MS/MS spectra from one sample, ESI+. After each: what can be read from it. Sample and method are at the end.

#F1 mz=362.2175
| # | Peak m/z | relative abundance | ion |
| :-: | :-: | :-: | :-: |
| 1 | 93.102 | 4.0 |  |
| 2 | 97.132 | 9.5 |  |
| 3 | 99.073 | 7.6 |  |
| 4 | 111.075 | 6.9 |  |
| 5 | 113.053 | 13.5 |  |
| 6 | 115.076 | 5.7 | C6H11O2+ |
| 7 | 123.047 | 11.3 |  |
| 8 | 141.135 | 5.6 |  |
| 9 | 157.041 | 16.8 |  |
| 10 | 169.113 | 4.5 |  |
| 11 | 181.163 | 5.2 |  |
| 12 | 232.279 | 4.4 |  |
| 13 | 260.190 | 7.1 |  |
| 14 | 285.121 | 5.3 |  |
| 15 | 302.111 | 14.3 |  |
| 16 | 327.166 | 9.9 |  |
| 17 | 344.364 | 38.5 |  |
| 18 | 345.191 | 100.0 | C17H29O7+ (NH3 lost) |
-> Ion C17H32NO7+, likely [M+NH4]+ of C17H28O7; structure open. This scan alone may not settle the call. Observed at 15.7 min.

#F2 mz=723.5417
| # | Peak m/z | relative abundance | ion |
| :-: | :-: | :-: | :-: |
| 1 | 146.982 | 11.3 | C2H5NaO4P+ |
| 2 | 540.476 | 100.0 |  |
| 3 | 664.469 | 40.0 | C36H68NNaO6P+ (C3H9N lost) |
-> Tentatively the lipid SM 34:2;O2 (C39H77N2O6P, [M+Na]+). Observed at 16.4 min.

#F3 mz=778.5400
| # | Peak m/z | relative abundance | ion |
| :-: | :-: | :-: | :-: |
| 1 | 146.982 | 47.6 | C2H5NaO4P+ |
| 2 | 184.074 | 4.8 |  |
| 3 | 573.489 | 27.0 |  |
| 4 | 595.471 | 100.0 |  |
| 5 | 719.464 | 57.3 | C39H69NaO8P+ (C3H9N lost) |
| 6 | 778.537 | 33.1 | C42H78NNaO8P+ (precursor) |
-> Ion formula probably C42H78NNaO8P+. Likely class: Glycerophospholipids. Observed at 17.6 min.

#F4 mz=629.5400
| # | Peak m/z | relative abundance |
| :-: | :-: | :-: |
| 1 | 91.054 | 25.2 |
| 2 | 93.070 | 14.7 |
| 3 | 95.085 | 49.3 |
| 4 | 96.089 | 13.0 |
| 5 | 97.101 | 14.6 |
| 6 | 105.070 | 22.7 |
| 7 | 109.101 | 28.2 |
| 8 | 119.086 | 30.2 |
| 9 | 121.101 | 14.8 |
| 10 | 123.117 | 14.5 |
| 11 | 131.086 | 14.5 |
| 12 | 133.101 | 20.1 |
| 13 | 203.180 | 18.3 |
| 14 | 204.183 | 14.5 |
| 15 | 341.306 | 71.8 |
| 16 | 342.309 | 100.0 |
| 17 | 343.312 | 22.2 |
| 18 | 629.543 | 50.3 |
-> Low-mass fragments fit 133.101 C10H13+, 131.086 C10H11+, 123.117 C9H15+, 121.101 C9H13+, 119.086 C9H11+, 109.101 C8H13+, 105.070 C8H9+, 97.101 C7H13+, 95.085 C7H11+, 93.070 C7H9+, 91.054 C7H7+. Commonly read as 91.054 (benzyl or tropylium), though other structures fit. Observed at 17.0 min.

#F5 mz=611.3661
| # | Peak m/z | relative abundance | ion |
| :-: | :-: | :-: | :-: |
| 1 | 443.178 | 15.5 | C28H28O3P+ |
| 2 | 499.241 | 100.0 | C32H36O3P+ |
| 3 | 555.304 | 18.4 | C36H44O3P+ (C4H8 lost) |
-> Ion formula probably C40H52O3P+. Likely class: Benzene and substituted derivatives. Observed at 16.5 min.
Chance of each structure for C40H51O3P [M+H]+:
- CC(C)(C)c1ccc(OP(Oc2ccc(-c3ccccc3)cc2)Oc2ccc(C(C)(C)C)cc2C(C)(C)C)c(C(C)(C)C)c1 (in silico), p=10%
- not listed, p=90%

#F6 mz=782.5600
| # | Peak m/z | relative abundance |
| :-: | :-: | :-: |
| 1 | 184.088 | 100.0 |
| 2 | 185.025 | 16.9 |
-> Ion formula probably C44H79NO8P+. The selected precursor is its M+2 isotope peak. Observed at 16.1 min.

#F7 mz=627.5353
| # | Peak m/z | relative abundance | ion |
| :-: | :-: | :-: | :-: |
| 1 | 91.054 | 19.0 | C7H7+ |
| 2 | 93.070 | 10.9 | C7H9+ |
| 3 | 95.085 | 27.5 | C7H11+ |
| 4 | 97.101 | 9.0 | C7H13+ |
| 5 | 105.070 | 15.8 | C8H9+ |
| 6 | 107.086 | 6.8 | C8H11+ |
| 7 | 109.101 | 17.3 | C8H13+ |
| 8 | 117.070 | 7.5 | C9H9+ |
| 9 | 119.086 | 21.7 | C9H11+ |
| 10 | 121.101 | 9.0 | C9H13+ |
| 11 | 123.117 | 10.4 | C9H15+ |
| 12 | 131.086 | 9.0 | C10H11+ |
| 13 | 133.101 | 17.1 | C10H13+ |
| 14 | 147.117 | 8.1 | C11H15+ |
| 15 | 203.180 | 19.9 | C15H23+ |
| 16 | 341.306 | 100.0 | C21H41O3+ |
| 17 | 395.316 | 10.4 | C24H43O4+ |
| 18 | 627.536 | 37.3 | C41H71O4+ (precursor) |
-> Ion formula probably C41H71O4+. Observed at 16.8 min.

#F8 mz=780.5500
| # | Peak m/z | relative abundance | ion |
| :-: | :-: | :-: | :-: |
| 1 | 146.982 | 57.9 | C2H5NaO4P+ |
| 2 | 575.505 | 26.6 |  |
| 3 | 597.486 | 100.0 |  |
| 4 | 721.479 | 61.1 | C39H71NaO8P+ (C3H9N lost) |
| 5 | 780.553 | 38.9 | C42H80NNaO8P+ (precursor) |
-> Ion C42H80NNaO8P+, likely [M+Na]+ of C42H80NO8P; structure open. Likely class: Glycerophospholipids. Observed at 18.9 min.

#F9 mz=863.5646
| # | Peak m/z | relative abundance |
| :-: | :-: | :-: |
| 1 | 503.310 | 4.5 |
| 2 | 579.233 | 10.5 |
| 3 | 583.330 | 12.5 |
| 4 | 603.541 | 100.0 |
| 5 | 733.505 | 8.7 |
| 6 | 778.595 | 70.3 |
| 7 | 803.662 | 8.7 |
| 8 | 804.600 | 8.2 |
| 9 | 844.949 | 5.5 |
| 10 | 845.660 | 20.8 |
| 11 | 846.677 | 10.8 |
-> Ion formula probably C45H84O13P+. This scan alone may not settle the call. Observed at 17.2 min.

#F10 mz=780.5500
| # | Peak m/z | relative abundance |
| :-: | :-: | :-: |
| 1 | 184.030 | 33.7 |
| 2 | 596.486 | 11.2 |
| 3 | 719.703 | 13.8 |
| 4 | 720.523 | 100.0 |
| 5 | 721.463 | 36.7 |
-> Ion formula probably C44H79NO8P+. This scan alone may not settle the call. Some main peaks are unassigned, so the spectrum may be mixed. Observed at 17.6 min.

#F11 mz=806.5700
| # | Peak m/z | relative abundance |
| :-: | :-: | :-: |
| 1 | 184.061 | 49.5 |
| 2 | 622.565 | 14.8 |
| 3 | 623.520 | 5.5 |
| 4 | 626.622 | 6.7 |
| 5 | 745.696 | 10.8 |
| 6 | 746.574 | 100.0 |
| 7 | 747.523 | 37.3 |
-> Ion formula probably C46H81NO8P+. Observed at 17.9 min.

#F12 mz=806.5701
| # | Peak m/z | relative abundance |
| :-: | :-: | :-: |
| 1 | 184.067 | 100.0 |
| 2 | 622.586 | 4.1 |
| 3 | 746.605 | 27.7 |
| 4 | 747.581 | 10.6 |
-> Ion formula probably C46H81NO8P+. This scan alone may not settle the call. Some main peaks are unassigned, so the spectrum may be mixed. Observed at 18.5 min.

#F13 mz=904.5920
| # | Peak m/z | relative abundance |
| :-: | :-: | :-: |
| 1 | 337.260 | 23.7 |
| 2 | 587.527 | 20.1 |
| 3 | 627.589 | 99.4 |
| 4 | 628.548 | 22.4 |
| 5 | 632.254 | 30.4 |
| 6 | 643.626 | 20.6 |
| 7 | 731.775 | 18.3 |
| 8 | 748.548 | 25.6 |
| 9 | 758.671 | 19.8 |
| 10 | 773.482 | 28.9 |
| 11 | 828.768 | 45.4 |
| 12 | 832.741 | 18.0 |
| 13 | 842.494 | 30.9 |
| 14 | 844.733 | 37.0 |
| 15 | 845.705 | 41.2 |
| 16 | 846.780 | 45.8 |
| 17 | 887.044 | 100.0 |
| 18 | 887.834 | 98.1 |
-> Ion formula probably C47H87NO13P+. Observed at 17.0 min.

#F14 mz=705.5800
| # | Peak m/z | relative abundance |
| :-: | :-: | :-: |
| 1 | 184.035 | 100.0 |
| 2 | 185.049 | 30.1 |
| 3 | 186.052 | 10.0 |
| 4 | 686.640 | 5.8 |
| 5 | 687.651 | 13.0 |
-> Ion formula probably C40H82O7P+. This scan alone may not settle the call. Observed at 18.4 min.

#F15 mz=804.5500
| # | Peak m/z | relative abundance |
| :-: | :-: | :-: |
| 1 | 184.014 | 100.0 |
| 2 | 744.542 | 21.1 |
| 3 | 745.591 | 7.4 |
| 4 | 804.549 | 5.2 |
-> Ion formula probably C46H79NO8P+. This scan alone may not settle the call. Observed at 16.5 min.

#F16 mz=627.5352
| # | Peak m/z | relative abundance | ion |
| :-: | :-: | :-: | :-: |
| 1 | 91.054 | 19.4 | C7H7+ |
| 2 | 93.070 | 11.4 | C7H9+ |
| 3 | 95.085 | 32.4 | C7H11+ |
| 4 | 97.101 | 10.1 | C7H13+ |
| 5 | 105.070 | 14.7 | C8H9+ |
| 6 | 107.086 | 8.3 | C8H11+ |
| 7 | 109.101 | 17.2 | C8H13+ |
| 8 | 117.070 | 7.5 | C9H9+ |
| 9 | 119.086 | 23.4 | C9H11+ |
| 10 | 121.101 | 8.4 | C9H13+ |
| 11 | 123.117 | 9.7 | C9H15+ |
| 12 | 131.086 | 8.5 | C10H11+ |
| 13 | 133.101 | 17.3 | C10H13+ |
| 14 | 147.117 | 7.5 | C11H15+ |
| 15 | 203.180 | 21.4 | C15H23+ |
| 16 | 341.306 | 100.0 | C21H41O3+ |
| 17 | 395.317 | 9.7 | C24H43O4+ |
| 18 | 627.536 | 40.5 | C41H71O4+ (precursor) |
-> Ion formula probably C41H71O4+. Observed at 17.2 min.

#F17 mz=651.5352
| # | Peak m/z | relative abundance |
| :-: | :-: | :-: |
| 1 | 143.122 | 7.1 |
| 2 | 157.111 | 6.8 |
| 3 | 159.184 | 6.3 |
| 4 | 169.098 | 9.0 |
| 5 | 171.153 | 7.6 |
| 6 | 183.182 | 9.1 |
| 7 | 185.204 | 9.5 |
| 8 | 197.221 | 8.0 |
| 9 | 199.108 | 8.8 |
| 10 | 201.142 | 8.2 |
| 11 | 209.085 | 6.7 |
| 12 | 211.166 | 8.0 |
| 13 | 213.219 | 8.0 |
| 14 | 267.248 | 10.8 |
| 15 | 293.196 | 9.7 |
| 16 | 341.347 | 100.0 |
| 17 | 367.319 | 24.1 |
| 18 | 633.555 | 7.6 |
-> Composition C43H71O4+; not identified further. This scan alone may not settle the call. Observed at 16.6 min.

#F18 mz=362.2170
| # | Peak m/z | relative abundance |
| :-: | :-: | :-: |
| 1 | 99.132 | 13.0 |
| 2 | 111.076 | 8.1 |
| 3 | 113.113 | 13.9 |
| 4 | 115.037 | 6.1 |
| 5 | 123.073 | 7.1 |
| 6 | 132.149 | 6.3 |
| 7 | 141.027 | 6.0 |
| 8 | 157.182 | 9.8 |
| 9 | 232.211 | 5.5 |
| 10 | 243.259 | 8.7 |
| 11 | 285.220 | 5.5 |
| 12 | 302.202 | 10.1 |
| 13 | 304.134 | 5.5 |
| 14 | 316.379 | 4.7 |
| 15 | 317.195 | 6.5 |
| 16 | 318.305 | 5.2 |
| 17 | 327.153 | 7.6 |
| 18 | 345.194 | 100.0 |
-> Composition C17H32NO7+; not identified further. This scan alone may not settle the call. Observed at 16.1 min.

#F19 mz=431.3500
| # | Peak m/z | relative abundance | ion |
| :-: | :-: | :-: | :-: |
| 1 | 151.076 | 13.6 | C9H11O2+ |
| 2 | 165.055 | 6.5 | C9H9O3+ |
| 3 | 165.091 | 19.6 | C10H13O2+ |
| 4 | 166.095 | 8.9 |  |
| 5 | 167.071 | 100.0 | C9H11O3+ |
| 6 | 177.091 | 6.8 | C11H13O2+ |
| 7 | 179.071 | 8.2 | C10H11O3+ |
| 8 | 181.086 | 6.1 | C10H13O3+ |
| 9 | 189.092 | 5.2 | C12H13O2+ |
| 10 | 193.086 | 14.5 | C11H13O3+ |
| 11 | 203.107 | 7.1 | C13H15O2+ |
| 12 | 207.102 | 19.7 | C12H15O3+ |
| 13 | 217.123 | 6.3 | C14H17O2+ |
| 14 | 221.118 | 12.3 | C13H17O3+ |
| 15 | 235.134 | 6.5 | C14H19O3+ |
| 16 | 311.295 | 4.6 | C20H39O2+ |
| 17 | 413.342 | 7.1 | C28H45O2+ (H2O lost) |
| 18 | 431.351 | 44.8 | C28H47O3+ (precursor) |
-> Ion C28H47O3+, likely [M+H]+ of C28H46O3; structure open. Observed at 15.8 min.
Chance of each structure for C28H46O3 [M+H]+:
- CC(=CCC1=C(O)C(C)=C(C)C(=O)C1=O)CCCC(C)CCCC(C)CCCC(C)C, p=25%
- CC1=C(C)C2=C(CCC(C)(CCCC(C)CCCC(C)CCCC(C)C)O2)C(=O)C1=O, p=19%
- 2-hexadecyl-2,7,8-trimethyl-3,4-dihydrochromene-5,6-dione, CCCCCCCCCCCCCCCCC1(C)CCC2=C(O1)C(C)=C(C)C(=O)C2=O, p=3%
- not listed, p=53%

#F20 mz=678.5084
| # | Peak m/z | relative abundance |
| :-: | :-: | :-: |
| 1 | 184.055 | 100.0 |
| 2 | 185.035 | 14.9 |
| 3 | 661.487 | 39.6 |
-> Ion formula probably C36H73NO8P+. This scan alone may not settle the call. Some main peaks are unassigned, so the spectrum may be mixed. Observed at 16.0 min.

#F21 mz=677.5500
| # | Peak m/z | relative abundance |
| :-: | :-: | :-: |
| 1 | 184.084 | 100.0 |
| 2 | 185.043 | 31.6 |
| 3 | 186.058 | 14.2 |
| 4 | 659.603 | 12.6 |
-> Ion formula probably C37H76N2O6P+. The selected precursor is its M+2 isotope peak. Observed at 16.0 min.

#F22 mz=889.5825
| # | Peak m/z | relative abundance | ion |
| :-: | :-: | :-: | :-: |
| 1 | 345.302 | 4.3 | C20H41O4+ |
| 2 | 605.373 | 4.5 |  |
| 3 | 629.621 | 100.0 | C43H81O2+ |
| 4 | 758.709 | 8.5 |  |
| 5 | 804.680 | 91.5 |  |
| 6 | 871.550 | 9.2 |  |
-> Tentatively the lipid PI 38:3 (C47H85O13P, [M+H]+). This scan alone may not settle the call. Observed at 17.8 min.

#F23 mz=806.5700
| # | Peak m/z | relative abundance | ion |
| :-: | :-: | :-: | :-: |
| 1 | 184.038 | 100.0 | C4H11NO5P+ |
| 2 | 622.569 | 9.0 |  |
| 3 | 745.528 | 6.6 |  |
| 4 | 746.541 | 71.6 |  |
| 5 | 747.543 | 24.1 |  |
-> Ion C46H81NO8P+, likely [M+H]+ of C46H80NO8P; structure open. Likely class: Glycerophospholipids. This scan alone may not settle the call. Observed at 17.5 min.

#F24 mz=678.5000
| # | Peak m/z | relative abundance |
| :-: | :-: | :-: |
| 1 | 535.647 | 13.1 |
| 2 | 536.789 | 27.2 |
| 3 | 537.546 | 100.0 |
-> Reads as inorganic or metal-containing ion. This scan alone may not settle the call. Observed at 18.0 min.

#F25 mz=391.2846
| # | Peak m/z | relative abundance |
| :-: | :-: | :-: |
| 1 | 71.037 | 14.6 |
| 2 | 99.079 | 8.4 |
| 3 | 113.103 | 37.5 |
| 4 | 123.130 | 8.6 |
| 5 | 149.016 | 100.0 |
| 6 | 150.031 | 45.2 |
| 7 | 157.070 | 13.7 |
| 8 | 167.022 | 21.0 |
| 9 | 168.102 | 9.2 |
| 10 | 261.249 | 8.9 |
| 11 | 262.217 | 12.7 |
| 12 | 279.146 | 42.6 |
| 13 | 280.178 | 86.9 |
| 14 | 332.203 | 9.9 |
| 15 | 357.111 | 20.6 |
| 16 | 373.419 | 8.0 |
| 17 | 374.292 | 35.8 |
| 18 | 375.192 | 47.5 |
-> Ion formula probably C24H39O4+. This scan alone may not settle the call. Some main peaks are unassigned, so the spectrum may be mixed. Observed at 16.2 min.

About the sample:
Species: Homo sapiens
Mass spectrometer: LTQ Velos ETD
Sample: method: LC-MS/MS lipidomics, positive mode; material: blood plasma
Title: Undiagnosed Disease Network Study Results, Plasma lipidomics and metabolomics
